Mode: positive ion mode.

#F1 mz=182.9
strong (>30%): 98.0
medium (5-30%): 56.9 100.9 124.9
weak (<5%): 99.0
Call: Reads as inorganic or metal-containing ion. Eluted at 0.1 min.

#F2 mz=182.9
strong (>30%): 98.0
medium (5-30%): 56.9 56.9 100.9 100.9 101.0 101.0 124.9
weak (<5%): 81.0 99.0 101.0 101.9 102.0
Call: Reads as inorganic or metal-containing ion. Eluted at 0.4 min.

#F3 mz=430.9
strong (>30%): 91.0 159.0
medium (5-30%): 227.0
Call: Likely salt cluster ion: C3H6O11S2F3Na4+. Eluted at 0.4 min.

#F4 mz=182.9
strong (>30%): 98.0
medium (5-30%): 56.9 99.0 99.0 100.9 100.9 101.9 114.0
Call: Reads as inorganic or metal-containing ion. Eluted at 0.6 min.

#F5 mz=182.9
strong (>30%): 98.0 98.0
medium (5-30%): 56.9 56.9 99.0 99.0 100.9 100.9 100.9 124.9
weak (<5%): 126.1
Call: Reads as inorganic or metal-containing ion. Eluted at 0.6 min.

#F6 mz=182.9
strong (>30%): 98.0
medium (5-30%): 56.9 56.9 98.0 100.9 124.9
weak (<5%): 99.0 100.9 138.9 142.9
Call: Reads as inorganic or metal-containing ion. Eluted at 0.9 min.

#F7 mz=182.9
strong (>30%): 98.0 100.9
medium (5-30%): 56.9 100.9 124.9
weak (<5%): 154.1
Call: Reads as inorganic or metal-containing ion. Eluted at 0.9 min.

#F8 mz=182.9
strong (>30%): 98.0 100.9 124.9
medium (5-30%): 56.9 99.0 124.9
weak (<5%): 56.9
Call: Reads as inorganic or metal-containing ion. Eluted at 1.2 min.

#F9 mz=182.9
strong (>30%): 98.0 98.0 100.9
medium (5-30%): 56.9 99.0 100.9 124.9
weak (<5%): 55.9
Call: Reads as inorganic or metal-containing ion. This scan alone may not settle the call. Eluted at 1.2 min.

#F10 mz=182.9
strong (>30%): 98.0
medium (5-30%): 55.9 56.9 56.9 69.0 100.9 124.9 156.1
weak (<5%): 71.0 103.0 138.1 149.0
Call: Reads as inorganic or metal-containing ion. Eluted at 1.5 min.

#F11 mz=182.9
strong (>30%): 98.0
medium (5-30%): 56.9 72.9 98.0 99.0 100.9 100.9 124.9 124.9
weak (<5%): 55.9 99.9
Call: Reads as inorganic or metal-containing ion. Eluted at 1.7 min.

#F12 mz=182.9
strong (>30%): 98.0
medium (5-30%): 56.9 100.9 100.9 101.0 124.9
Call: Reads as inorganic or metal-containing ion. Eluted at 1.7 min.

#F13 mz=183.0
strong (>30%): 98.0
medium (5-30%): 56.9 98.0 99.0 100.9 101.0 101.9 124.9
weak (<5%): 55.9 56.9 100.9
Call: Reads as inorganic or metal-containing ion. Eluted at 2.0 min.

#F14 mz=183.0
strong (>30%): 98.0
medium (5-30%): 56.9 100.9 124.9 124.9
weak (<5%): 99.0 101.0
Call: Reads as inorganic or metal-containing ion. Eluted at 2.3 min.

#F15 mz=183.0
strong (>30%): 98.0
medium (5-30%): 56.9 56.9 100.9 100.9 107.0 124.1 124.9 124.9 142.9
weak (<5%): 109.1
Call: Reads as inorganic or metal-containing ion. Eluted at 2.3 min.

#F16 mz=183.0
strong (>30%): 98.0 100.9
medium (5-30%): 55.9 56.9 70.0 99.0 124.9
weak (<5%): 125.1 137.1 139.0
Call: Reads as inorganic or metal-containing ion. Eluted at 2.6 min.

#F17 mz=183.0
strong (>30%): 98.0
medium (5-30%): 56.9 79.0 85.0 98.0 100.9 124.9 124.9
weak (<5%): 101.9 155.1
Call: Reads as inorganic or metal-containing ion. Eluted at 3.1 min.

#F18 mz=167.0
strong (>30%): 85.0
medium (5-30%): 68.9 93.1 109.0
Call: Reads as inorganic or metal-containing ion. Eluted at 8.5 min.

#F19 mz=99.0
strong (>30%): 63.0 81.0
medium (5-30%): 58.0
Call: Reads as inorganic or metal-containing ion. Eluted at 9.0 min.

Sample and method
Source given for the study: cover crops
Preparation in this study: Root exudates analyzed by UPLC coupled to Xevo G2-XS Q-TOF mass spectrometer in fast DDA mode.
Material: root exudate
Data set: CoverCrop RootExudates LCMS/MS DDA
Repository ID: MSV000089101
